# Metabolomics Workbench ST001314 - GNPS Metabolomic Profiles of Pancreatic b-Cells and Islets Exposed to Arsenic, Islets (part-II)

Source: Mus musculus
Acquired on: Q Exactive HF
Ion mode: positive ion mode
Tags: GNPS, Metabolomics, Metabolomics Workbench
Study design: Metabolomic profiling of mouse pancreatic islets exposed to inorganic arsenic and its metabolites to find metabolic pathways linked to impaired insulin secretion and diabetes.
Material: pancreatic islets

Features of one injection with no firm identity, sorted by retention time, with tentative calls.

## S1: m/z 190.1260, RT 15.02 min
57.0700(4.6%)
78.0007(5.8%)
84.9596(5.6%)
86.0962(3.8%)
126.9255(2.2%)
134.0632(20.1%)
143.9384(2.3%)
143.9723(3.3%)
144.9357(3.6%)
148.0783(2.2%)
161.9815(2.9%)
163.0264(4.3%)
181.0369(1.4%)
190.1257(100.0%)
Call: Ion formula probably C9H20NOS+.
Assigned peaks: 57.0700 C4H9+ | 78.0007 CH4NOS+ | 86.0962 C5H12N+ | 134.0632 C5H12NOS+ | 148.0783 C6H14NOS+ | 190.1257 C9H20NOS+ precursor

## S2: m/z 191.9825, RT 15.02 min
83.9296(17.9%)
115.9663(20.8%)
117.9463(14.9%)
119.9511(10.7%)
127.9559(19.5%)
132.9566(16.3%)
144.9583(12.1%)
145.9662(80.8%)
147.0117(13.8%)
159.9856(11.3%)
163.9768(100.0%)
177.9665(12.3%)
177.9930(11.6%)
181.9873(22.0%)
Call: Reads as inorganic or metal-containing ion.

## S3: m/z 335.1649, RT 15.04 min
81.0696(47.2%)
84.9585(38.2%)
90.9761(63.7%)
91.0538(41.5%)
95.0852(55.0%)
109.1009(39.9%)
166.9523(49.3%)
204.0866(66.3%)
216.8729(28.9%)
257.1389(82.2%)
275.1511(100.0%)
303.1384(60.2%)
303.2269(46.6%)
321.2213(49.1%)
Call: Losses from the precursor: CH4O to 303.1384.

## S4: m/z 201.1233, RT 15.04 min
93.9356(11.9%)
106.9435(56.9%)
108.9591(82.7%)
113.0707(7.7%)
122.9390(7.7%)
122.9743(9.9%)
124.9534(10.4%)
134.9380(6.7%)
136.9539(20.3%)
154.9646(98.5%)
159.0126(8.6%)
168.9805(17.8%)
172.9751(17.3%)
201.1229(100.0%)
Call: Reads as inorganic or metal-containing ion.

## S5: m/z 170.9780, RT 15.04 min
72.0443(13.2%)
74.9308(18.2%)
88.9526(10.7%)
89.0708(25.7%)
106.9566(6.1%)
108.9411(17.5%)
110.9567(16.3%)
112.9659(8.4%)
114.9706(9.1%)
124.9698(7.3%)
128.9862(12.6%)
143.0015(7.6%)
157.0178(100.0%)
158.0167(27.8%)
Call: Losses from the precursor: C2H4O2 to 110.9567.

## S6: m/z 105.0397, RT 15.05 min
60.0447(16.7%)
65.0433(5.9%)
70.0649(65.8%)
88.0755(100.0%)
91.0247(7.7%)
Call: Unknown.

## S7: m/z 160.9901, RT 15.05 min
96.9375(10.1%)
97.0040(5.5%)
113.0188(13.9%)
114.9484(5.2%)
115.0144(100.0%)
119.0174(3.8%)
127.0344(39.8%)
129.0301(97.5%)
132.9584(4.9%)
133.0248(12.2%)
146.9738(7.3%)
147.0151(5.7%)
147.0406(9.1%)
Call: Likely magnesium adduct ion: MgC7H5OS+.

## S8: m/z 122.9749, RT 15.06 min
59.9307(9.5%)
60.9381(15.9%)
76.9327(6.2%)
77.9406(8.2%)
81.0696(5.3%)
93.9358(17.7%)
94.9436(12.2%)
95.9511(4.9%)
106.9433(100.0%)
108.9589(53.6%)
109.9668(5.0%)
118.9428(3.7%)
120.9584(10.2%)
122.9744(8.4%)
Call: Reads as inorganic or metal-containing ion.

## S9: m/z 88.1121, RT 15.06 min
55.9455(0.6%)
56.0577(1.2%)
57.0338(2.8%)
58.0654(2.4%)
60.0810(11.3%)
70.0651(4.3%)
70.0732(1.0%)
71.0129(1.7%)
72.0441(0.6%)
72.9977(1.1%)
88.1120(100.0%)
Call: Likely formula C5H13N ([M+H]+, ion C5H14N+). Class: Organonitrogen compounds.
Candidates for C5H13N [M+H]+, with the chance of each: 19% N-ethylpropan-1-amine, CCCNCC | 10% N,N-Diethylmethylamine, CCN(C)CC | 4% N-ethylpropan-2-amine, CCNC(C)C | 4% Isoamylamine, CC(C)CCN | 4% Pentylamine, CCCCCN | 59% not listed
Assigned peaks: 58.0654 C3H8N+ | 60.0810 C3H10N+ | 88.1120 C5H14N+ precursor

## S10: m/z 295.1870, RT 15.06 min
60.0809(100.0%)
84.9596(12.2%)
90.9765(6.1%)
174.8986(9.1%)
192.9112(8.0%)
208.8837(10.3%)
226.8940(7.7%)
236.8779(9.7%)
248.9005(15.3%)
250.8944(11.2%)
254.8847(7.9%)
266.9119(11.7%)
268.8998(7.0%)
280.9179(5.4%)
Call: Ion formula probably C12H27N2O6+. This spectrum alone may not be enough to confirm it.
Candidates for C12H23NO6 [M+NH4]+, with the chance of each: 6% CCC(C)OC1OC(CO)C(O)C(O)C1NC(C)=O | 6% CCCCOC1OC(CO)C(O)C(O)C1NC(C)=O | 5% tert-Butyl 2-acetamido-2-deoxy-b-glucopyranoside, CC(=O)NC1C(OC(C)(C)C)OC(CO)C(O)C1O | 83% not listed
Assigned peaks: 60.0809 C3H10N+

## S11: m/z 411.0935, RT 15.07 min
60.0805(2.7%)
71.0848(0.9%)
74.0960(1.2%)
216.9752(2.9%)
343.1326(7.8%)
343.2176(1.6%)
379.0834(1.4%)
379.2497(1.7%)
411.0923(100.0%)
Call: Not annotated.

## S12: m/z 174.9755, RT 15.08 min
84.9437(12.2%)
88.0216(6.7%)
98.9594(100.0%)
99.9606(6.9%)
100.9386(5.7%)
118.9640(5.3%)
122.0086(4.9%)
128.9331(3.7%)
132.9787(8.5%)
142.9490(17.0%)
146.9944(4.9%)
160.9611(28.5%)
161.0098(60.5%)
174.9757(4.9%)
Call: Reads as inorganic or metal-containing ion.

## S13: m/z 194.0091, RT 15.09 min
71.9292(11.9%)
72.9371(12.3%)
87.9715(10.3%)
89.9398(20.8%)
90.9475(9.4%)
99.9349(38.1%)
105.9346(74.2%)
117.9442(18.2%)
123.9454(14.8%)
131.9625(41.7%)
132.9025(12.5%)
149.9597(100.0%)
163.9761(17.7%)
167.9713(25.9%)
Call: Reads as inorganic or metal-containing ion.

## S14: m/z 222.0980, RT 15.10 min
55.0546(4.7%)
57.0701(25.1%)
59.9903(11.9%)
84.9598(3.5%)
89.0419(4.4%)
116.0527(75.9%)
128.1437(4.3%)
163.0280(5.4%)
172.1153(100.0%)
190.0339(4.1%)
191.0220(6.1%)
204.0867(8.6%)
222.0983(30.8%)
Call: Tentatively hydroxy N,N-dibutylcarbamodithioate, CCCCN(CCCC)C(=S)SO (C9H19NOS2, [M+H]+). Class: Organonitrogen compounds.
Candidates for C9H19NOS2 [M+H]+, with the chance of each: 59% hydroxy N,N-dibutylcarbamodithioate, CCCCN(CCCC)C(=S)SO | 41% not listed
Assigned peaks: 55.0546 C4H7+ | 57.0701 C4H9+ | 59.9903 CH2NS+ | 89.0419 C4H9S+ | 116.0527 C5H10NS+ | 128.1437 C8H18N+ | 172.1153 C9H18NS+ | 204.0867 C9H18NS2+ | 222.0983 C9H20NOS2+ precursor

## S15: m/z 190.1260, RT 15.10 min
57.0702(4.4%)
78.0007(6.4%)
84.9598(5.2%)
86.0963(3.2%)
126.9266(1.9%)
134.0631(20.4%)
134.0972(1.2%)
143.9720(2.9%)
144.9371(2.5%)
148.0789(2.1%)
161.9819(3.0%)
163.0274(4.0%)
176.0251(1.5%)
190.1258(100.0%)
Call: Ion formula probably C9H20NOS+.
Assigned peaks: 57.0702 C4H9+ | 78.0007 CH4NOS+ | 86.0963 C5H12N+ | 134.0631 C5H12NOS+ | 148.0789 C6H14NOS+ | 190.1258 C9H20NOS+ precursor

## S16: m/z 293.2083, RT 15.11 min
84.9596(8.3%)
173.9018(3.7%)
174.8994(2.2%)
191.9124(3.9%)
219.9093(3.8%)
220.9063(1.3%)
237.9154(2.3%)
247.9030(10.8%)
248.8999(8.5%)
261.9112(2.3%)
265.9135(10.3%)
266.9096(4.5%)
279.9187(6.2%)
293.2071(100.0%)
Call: Reads as inorganic or metal-containing ion.

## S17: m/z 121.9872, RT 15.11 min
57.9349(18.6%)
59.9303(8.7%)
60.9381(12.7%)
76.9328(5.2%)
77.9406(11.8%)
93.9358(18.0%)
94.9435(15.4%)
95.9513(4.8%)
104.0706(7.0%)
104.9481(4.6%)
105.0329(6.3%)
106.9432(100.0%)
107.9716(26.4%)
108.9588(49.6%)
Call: Reads as inorganic or metal-containing ion.

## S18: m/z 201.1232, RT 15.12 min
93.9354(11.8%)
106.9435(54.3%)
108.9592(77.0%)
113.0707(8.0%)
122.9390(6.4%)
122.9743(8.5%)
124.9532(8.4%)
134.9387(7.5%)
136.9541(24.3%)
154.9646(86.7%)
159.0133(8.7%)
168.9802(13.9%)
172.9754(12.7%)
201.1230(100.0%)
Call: Reads as inorganic or metal-containing ion.

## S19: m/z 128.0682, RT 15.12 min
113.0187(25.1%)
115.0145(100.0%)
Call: The ion is C4H11NNaO2+. Another ion of the same compound would help confirm this. Some main peaks are unassigned, so the spectrum may be mixed.

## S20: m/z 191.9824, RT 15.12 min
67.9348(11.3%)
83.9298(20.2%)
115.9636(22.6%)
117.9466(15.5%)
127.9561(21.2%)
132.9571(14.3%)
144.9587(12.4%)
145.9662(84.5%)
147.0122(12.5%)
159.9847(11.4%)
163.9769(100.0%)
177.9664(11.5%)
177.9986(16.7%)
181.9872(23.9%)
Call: Reads as inorganic or metal-containing ion.

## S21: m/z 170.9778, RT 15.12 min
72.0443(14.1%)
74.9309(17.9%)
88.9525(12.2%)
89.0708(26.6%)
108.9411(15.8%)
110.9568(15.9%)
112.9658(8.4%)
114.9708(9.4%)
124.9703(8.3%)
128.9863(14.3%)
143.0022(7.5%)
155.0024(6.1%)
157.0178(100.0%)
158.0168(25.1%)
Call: Losses from the precursor: C2H4O2 to 110.9568.

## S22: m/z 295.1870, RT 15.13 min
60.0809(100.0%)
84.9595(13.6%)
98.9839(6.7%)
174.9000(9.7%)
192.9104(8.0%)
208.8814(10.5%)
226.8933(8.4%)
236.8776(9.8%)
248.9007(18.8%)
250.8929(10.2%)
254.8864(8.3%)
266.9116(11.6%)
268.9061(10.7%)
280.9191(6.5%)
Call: Ion formula probably C12H27N2O6+. This spectrum alone may not be enough to confirm it.
Candidates for C12H23NO6 [M+NH4]+, with the chance of each: 5% CCC(C)OC1OC(CO)C(O)C(O)C1NC(C)=O | 5% CCCCOC1OC(CO)C(O)C(O)C1NC(C)=O | 5% tert-Butyl 2-acetamido-2-deoxy-b-glucopyranoside, CC(=O)NC1C(OC(C)(C)C)OC(CO)C(O)C1O | 85% not listed
Assigned peaks: 60.0809 C3H10N+

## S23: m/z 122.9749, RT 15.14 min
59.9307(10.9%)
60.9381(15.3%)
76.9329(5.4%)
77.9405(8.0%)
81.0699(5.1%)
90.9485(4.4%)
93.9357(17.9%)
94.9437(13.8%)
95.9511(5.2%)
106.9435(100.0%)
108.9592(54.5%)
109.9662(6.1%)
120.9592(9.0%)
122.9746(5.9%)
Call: Reads as inorganic or metal-containing ion.

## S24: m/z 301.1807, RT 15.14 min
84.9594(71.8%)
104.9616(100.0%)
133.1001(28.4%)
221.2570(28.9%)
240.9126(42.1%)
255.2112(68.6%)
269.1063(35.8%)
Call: Likely formula C14H30O3S ([M+Na]+, ion C14H30NaO3S+).

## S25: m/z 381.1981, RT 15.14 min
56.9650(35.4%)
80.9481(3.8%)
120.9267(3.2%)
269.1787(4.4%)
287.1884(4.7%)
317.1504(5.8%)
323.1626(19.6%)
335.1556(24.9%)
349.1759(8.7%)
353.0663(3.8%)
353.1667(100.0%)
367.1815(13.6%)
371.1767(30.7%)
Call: Losses from the precursor: C2H4 to 353.1667, C2H6O to 335.1556.

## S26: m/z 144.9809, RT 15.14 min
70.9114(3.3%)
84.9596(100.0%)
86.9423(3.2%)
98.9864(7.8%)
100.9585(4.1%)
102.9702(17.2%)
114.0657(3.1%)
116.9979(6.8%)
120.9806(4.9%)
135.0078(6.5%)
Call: Reads as inorganic or metal-containing ion.

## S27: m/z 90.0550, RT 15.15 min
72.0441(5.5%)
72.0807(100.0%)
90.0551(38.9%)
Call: The ion is C3H8NO2+.

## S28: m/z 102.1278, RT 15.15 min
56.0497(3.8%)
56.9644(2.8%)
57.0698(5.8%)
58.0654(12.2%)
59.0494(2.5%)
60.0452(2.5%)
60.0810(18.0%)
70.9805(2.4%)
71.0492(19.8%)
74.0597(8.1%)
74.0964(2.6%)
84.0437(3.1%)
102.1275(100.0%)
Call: The ion is C6H16N+.

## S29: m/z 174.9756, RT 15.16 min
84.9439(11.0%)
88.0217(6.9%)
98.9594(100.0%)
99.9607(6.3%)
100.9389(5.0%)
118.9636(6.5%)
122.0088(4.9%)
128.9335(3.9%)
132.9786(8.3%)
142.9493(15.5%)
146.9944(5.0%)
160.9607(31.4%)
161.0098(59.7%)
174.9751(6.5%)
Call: Reads as inorganic or metal-containing ion.
